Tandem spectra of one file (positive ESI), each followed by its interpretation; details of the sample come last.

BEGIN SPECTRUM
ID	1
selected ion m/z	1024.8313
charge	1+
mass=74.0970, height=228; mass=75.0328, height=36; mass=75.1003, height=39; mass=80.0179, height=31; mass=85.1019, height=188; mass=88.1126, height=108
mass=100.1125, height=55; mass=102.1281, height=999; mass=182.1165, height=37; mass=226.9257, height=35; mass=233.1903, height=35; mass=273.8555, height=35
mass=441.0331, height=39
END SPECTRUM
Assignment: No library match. No formula scored well. Fragments with one fitting formula: 102.1281 C6H16N+, 100.1125 C6H14N+, 88.1126 C5H14N+, 85.1019 C6H13+, 74.0970 C4H12N+. Observed at 15.1 min. Collision energy 40.

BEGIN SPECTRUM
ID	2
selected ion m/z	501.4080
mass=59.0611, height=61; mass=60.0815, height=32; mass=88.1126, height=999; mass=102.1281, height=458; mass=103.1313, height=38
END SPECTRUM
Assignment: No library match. Ranked ion formulas (unconfirmed): C28H57N2O3S+ (score 0.33, explains 82%). Fragments with one fitting formula: 102.1281 C6H16N+, 88.1126 C5H14N+, 59.0611 C2H7N2+. Observed at 15.2 min. Collision energy 40.

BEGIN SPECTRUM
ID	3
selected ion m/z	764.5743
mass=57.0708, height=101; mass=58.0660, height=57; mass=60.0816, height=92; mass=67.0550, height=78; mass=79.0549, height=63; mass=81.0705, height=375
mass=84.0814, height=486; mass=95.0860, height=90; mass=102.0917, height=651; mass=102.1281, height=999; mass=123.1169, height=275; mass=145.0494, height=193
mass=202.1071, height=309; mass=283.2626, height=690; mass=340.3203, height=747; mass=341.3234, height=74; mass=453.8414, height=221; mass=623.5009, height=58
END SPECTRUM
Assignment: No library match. No formula scored well. Fragments with one fitting formula: 123.1169 C9H15+, 102.1281 C6H16N+, 95.0860 C7H11+, 84.0814 C5H10N+, 81.0705 C6H9+, 79.0549 C6H7+, 67.0550 C5H7+, 60.0816 C3H10N+, 58.0660 C3H8N+, 57.0708 C4H9+. Commonly read as 84.0814 (lysine or pipecolate immonium), though other structures fit. Observed at 15.2 min. Collision energy 40.

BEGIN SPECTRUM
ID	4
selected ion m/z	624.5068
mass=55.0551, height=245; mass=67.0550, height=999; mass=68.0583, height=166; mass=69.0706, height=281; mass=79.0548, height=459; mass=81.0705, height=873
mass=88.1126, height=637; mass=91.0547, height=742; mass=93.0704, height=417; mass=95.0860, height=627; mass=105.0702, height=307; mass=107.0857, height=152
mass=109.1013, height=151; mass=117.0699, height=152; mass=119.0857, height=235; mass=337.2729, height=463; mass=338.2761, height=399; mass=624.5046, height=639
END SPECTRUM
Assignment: Tentative composition C41H67O4+. Observed at 15.2 min. Collision energy 40.

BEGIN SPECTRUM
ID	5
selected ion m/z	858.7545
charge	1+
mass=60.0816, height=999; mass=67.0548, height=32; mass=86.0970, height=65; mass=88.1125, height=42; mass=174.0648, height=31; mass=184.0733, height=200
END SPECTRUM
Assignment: Tentative composition C54H100NO6+. The call may need more than this one scan. Observed at 15.2 min. Collision energy 40.
Annotated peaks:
184.0733 = C9H12O4+•

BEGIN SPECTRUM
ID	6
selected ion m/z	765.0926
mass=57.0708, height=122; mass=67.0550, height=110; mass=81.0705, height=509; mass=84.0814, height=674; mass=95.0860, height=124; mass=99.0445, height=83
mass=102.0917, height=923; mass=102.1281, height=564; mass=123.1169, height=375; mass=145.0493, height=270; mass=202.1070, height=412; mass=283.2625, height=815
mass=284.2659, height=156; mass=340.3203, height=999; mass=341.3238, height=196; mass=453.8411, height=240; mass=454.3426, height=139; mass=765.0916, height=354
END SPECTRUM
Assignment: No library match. No formula scored well. Fragments with one fitting formula: 123.1169 C9H15+, 102.1281 C6H16N+, 99.0445 C5H7O2+, 95.0860 C7H11+, 84.0814 C5H10N+, 81.0705 C6H9+, 67.0550 C5H7+, 57.0708 C4H9+. Commonly read as 84.0814 (lysine or pipecolate immonium), though other structures fit. Observed at 15.2 min. Collision energy 40.

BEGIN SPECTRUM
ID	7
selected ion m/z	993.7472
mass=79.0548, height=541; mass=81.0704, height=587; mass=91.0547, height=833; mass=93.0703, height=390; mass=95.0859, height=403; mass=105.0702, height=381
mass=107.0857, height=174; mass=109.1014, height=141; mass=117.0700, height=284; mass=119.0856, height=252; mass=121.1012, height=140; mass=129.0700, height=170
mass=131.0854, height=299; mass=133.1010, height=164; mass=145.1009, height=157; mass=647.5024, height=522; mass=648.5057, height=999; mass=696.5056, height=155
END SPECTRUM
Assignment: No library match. No formula scored well. Fragments with one fitting formula: 145.1009 C11H13+, 133.1010 C10H13+, 131.0854 C10H11+, 129.0700 C10H9+, 121.1012 C9H13+, 119.0856 C9H11+, 117.0700 C9H9+, 109.1014 C8H13+, 107.0857 C8H11+, 105.0702 C8H9+, 95.0859 C7H11+, 93.0703 C7H9+, 91.0547 C7H7+, 81.0704 C6H9+, 79.0548 C6H7+. Commonly read as 91.0547 (benzyl or tropylium), though other structures fit. The spectrum may be mixed. Observed at 15.1 min. Collision energy 40.

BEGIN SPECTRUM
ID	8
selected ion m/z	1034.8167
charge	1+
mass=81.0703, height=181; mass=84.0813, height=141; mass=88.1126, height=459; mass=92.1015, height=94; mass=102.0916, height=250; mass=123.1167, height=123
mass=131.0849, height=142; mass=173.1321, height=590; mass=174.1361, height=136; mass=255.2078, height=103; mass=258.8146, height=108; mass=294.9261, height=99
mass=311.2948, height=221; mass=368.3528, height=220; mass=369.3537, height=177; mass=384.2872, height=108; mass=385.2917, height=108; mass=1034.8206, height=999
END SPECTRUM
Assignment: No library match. No formula scored well. Fragments with one fitting formula: 123.1167 C9H15+, 88.1126 C5H14N+, 84.0813 C5H10N+, 81.0703 C6H9+. Commonly read as 84.0813 (lysine or pipecolate immonium), though other structures fit. Observed at 15.1 min. Collision energy 40.

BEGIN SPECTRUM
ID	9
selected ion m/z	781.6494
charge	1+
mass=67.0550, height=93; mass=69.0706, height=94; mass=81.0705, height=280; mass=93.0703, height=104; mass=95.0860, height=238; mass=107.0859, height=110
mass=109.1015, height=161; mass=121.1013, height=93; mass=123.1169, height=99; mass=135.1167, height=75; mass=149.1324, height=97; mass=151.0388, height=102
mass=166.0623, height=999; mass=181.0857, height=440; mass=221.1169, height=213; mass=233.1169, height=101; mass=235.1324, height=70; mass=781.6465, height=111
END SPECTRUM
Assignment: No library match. No formula scored well. Fragments with one fitting formula: 149.1324 C11H17+, 135.1167 C10H15+, 123.1169 C9H15+, 121.1013 C9H13+, 109.1015 C8H13+, 107.0859 C8H11+, 95.0860 C7H11+, 93.0703 C7H9+, 81.0705 C6H9+, 69.0706 C5H9+, 67.0550 C5H7+. Observed at 15.2 min. Collision energy 40.

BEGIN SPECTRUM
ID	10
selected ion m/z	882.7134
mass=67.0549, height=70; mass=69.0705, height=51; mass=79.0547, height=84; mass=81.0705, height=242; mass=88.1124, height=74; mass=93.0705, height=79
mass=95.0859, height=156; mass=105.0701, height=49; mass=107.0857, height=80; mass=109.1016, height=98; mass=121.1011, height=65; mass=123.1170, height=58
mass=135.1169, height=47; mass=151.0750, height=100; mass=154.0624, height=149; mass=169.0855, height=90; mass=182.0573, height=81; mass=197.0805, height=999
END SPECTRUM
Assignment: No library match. No formula scored well. Fragments with one fitting formula: 123.1170 C9H15+, 121.1011 C9H13+, 109.1016 C8H13+, 107.0857 C8H11+, 95.0859 C7H11+, 93.0705 C7H9+, 88.1124 C5H14N+, 81.0705 C6H9+, 79.0547 C6H7+, 69.0705 C5H9+, 67.0549 C5H7+. The spectrum may be mixed. Observed at 15.1 min. Collision energy 40.

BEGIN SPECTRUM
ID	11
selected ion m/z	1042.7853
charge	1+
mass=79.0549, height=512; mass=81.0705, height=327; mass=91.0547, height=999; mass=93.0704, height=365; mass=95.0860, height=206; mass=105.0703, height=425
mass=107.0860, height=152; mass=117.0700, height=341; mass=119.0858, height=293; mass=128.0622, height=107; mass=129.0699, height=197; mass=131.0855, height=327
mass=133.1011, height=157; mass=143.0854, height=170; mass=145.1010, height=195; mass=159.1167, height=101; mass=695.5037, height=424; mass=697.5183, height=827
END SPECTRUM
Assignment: C69H104NO6+; most likely C69H100O6 as [M+NH4]+. No structure assigned. Class: Glycerolipids. Observed at 15.1 min. Collision energy 40.
Annotated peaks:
79.0549 = C6H7+
81.0705 = C6H9+
91.0547 = C7H7+
93.0704 = C7H9+
95.0860 = C7H11+
105.0703 = C8H9+
107.0860 = C8H11+
117.0700 = C9H9+
119.0858 = C9H11+
128.0622 = C10H8+•
129.0699 = C10H9+
131.0855 = C10H11+
133.1011 = C10H13+
143.0854 = C11H11+
145.1010 = C11H13+
159.1167 = C12H15+
695.5037 = C47H67O4+
697.5183 = C47H69O4+

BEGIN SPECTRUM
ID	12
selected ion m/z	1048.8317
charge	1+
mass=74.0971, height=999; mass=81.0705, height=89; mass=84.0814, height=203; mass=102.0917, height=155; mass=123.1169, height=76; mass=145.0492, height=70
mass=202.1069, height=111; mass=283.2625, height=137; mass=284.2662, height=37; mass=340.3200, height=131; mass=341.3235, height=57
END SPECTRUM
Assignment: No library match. No formula scored well. Fragments with one fitting formula: 123.1169 C9H15+, 84.0814 C5H10N+, 81.0705 C6H9+, 74.0971 C4H12N+. Commonly read as 84.0814 (lysine or pipecolate immonium), though other structures fit. Observed at 15.1 min. Collision energy 40.

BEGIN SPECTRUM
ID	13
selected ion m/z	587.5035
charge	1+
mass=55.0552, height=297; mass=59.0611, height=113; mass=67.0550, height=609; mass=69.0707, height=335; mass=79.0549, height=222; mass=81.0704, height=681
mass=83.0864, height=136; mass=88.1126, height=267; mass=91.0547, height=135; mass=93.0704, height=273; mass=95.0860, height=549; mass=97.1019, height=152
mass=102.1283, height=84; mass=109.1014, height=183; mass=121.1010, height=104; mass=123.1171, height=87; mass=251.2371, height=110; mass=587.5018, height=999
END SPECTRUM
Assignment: C38H67O4+; most likely C38H68O5 as [M+H-H2O]+. No structure assigned. Observed at 15.1 min. Collision energy 40.
Annotated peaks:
55.0552 = C4H7+
67.0550 = C5H7+
69.0707 = C5H9+
79.0549 = C6H7+
81.0704 = C6H9+
83.0864 = C6H11+
91.0547 = C7H7+
93.0704 = C7H9+
95.0860 = C7H11+
97.1019 = C7H13+
109.1014 = C8H13+
121.1010 = C9H13+
123.1171 = C9H15+
251.2371 = C17H31O+
587.5018 = precursor

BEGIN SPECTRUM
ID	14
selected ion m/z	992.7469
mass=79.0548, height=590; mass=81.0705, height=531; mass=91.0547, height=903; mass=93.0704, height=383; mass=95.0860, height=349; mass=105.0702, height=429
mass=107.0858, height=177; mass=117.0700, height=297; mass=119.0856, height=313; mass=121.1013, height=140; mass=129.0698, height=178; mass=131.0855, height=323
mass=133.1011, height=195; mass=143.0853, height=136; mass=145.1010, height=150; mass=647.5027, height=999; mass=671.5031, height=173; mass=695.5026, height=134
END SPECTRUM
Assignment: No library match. No formula scored well. Fragments with one fitting formula: 145.1010 C11H13+, 143.0853 C11H11+, 133.1011 C10H13+, 131.0855 C10H11+, 129.0698 C10H9+, 121.1013 C9H13+, 119.0856 C9H11+, 117.0700 C9H9+, 107.0858 C8H11+, 105.0702 C8H9+, 95.0860 C7H11+, 93.0704 C7H9+, 91.0547 C7H7+, 81.0705 C6H9+, 79.0548 C6H7+. Commonly read as 91.0547 (benzyl or tropylium), though other structures fit. The spectrum may be mixed. Observed at 15.2 min. Collision energy 40.

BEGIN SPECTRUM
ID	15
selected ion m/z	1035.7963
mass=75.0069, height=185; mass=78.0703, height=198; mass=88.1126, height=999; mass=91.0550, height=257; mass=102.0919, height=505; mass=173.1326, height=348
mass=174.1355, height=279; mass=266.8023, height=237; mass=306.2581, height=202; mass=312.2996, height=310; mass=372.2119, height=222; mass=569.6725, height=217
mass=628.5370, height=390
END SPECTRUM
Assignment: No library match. No formula scored well. Fragments with one fitting formula: 173.1326 C13H17+, 102.0919 C5H12NO+, 91.0550 C7H7+, 88.1126 C5H14N+. Commonly read as 91.0550 (benzyl or tropylium), though other structures fit. The spectrum may be mixed. Observed at 15.1 min. Collision energy 40.

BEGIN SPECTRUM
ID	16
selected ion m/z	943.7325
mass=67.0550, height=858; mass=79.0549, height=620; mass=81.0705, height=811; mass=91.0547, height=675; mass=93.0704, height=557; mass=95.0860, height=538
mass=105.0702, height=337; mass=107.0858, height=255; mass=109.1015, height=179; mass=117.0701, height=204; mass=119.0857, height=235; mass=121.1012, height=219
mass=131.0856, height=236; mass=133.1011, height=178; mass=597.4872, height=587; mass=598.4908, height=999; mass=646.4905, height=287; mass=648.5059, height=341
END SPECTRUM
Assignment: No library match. No formula scored well. Fragments with one fitting formula: 133.1011 C10H13+, 131.0856 C10H11+, 121.1012 C9H13+, 119.0857 C9H11+, 117.0701 C9H9+, 109.1015 C8H13+, 107.0858 C8H11+, 105.0702 C8H9+, 95.0860 C7H11+, 93.0704 C7H9+, 91.0547 C7H7+, 81.0705 C6H9+, 79.0549 C6H7+, 67.0550 C5H7+. Commonly read as 91.0547 (benzyl or tropylium), though other structures fit. The spectrum may be mixed. Observed at 15.1 min. Collision energy 40.

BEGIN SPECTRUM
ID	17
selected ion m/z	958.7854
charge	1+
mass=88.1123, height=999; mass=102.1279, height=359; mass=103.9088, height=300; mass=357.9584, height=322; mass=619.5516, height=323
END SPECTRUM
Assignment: Tentative composition C62H104NO6+. Observed at 15.1 min. Collision energy 40.

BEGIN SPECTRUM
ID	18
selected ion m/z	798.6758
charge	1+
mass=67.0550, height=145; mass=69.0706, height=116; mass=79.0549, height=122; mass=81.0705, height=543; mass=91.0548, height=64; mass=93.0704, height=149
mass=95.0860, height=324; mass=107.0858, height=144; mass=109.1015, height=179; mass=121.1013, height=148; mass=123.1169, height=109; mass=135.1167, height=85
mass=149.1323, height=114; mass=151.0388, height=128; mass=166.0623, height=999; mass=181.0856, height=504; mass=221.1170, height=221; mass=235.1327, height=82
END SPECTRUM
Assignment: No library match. No formula scored well. Fragments with one fitting formula: 149.1323 C11H17+, 135.1167 C10H15+, 123.1169 C9H15+, 121.1013 C9H13+, 109.1015 C8H13+, 107.0858 C8H11+, 95.0860 C7H11+, 93.0704 C7H9+, 91.0548 C7H7+, 81.0705 C6H9+, 79.0549 C6H7+, 69.0706 C5H9+, 67.0550 C5H7+. Observed at 15.2 min. Collision energy 40.

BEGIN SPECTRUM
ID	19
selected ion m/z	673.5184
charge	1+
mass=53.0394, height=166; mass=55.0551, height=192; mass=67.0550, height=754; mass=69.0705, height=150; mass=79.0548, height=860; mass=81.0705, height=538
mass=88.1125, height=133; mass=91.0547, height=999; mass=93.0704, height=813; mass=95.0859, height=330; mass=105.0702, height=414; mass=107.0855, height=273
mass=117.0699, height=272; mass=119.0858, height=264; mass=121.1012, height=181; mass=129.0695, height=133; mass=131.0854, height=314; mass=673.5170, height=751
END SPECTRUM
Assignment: Tentative composition C45H69O4+. Observed at 15.1 min. Collision energy 40.
Annotated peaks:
53.0394 = C4H5+
55.0551 = C4H7+
67.0550 = C5H7+
69.0705 = C5H9+
79.0548 = C6H7+
81.0705 = C6H9+
91.0547 = C7H7+
93.0704 = C7H9+
95.0859 = C7H11+
105.0702 = C8H9+
107.0855 = C8H11+
117.0699 = C9H9+
119.0858 = C9H11+
121.1012 = C9H13+
129.0695 = C10H9+
131.0854 = C10H11+
673.5170 = precursor

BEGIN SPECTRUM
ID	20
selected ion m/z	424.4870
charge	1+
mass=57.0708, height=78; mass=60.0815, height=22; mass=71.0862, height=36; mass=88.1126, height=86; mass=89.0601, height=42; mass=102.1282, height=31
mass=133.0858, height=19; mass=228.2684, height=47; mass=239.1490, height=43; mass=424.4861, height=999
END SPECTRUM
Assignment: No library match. No formula scored well. Fragments with one fitting formula: 102.1282 C6H16N+, 89.0601 C4H9O2+, 88.1126 C5H14N+, 71.0862 C5H11+, 60.0815 C3H10N+, 57.0708 C4H9+. Commonly read as 89.0601 (polyethylene glycol unit), though other structures fit. Observed at 15.2 min. Collision energy 40.

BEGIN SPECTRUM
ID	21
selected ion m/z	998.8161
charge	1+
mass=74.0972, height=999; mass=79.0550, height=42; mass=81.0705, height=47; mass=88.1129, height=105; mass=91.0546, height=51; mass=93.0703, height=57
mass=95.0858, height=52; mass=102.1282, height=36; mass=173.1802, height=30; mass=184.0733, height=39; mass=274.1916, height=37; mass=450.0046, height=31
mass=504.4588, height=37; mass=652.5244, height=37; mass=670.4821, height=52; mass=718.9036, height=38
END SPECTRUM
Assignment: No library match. No formula scored well. Fragments with one fitting formula: 95.0858 C7H11+, 93.0703 C7H9+, 91.0546 C7H7+, 88.1129 C5H14N+, 74.0972 C4H12N+. Observed at 15.1 min. Collision energy 40.

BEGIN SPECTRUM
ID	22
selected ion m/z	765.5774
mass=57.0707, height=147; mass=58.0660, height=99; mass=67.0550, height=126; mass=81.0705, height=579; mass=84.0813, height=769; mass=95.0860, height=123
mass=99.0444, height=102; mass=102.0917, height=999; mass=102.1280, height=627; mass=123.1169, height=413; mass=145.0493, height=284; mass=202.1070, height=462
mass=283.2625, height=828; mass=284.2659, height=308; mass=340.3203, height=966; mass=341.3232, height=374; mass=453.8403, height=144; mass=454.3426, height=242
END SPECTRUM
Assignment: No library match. No formula scored well. Fragments with one fitting formula: 123.1169 C9H15+, 102.1280 C6H16N+, 95.0860 C7H11+, 84.0813 C5H10N+, 81.0705 C6H9+, 67.0550 C5H7+, 58.0660 C3H8N+, 57.0707 C4H9+. Commonly read as 84.0813 (lysine or pipecolate immonium), though other structures fit. The spectrum may be mixed. Observed at 15.2 min. Collision energy 40.

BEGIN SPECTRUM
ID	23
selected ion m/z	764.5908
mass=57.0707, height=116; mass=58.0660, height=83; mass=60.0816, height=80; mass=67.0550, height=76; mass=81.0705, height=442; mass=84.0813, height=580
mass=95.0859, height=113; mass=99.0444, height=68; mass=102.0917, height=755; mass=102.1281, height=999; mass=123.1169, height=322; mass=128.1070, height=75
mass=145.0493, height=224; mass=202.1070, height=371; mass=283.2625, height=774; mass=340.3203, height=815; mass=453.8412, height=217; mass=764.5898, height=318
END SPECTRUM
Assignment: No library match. No formula scored well. Fragments with one fitting formula: 123.1169 C9H15+, 102.1281 C6H16N+, 95.0859 C7H11+, 84.0813 C5H10N+, 81.0705 C6H9+, 67.0550 C5H7+, 60.0816 C3H10N+, 58.0660 C3H8N+, 57.0707 C4H9+. Commonly read as 84.0813 (lysine or pipecolate immonium), though other structures fit. The spectrum may be mixed. Observed at 15.2 min. Collision energy 40.

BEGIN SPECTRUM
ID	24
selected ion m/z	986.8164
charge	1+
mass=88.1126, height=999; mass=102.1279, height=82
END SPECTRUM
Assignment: Tentative composition C64H108NO6+. Observed at 15.1 min. Collision energy 40.

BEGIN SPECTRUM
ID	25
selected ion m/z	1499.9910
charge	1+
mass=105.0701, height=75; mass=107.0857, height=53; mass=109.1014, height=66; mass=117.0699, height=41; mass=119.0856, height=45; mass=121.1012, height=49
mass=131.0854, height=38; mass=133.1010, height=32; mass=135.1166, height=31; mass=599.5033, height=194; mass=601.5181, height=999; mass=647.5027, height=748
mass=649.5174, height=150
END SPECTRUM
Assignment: Tentative composition C85H143O17P2+. The selected precursor is its M+2 isotope peak. Observed at 15.1 min. Collision energy 40.

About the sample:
Species: Mus musculus
MS platform: Thermo Q Exactive Plus Orbitrap
Run details: method: positive ion mode, reversed phase C18; genotype: Fgf21 floxed control (wild type); treatment: transverse aortic constriction; time: 3 days post-surgery; material: heart; chromatography: Reversed phase; ACQUITY UPLC CSH C18 (100 x 2.1mm,1.7um)
Study: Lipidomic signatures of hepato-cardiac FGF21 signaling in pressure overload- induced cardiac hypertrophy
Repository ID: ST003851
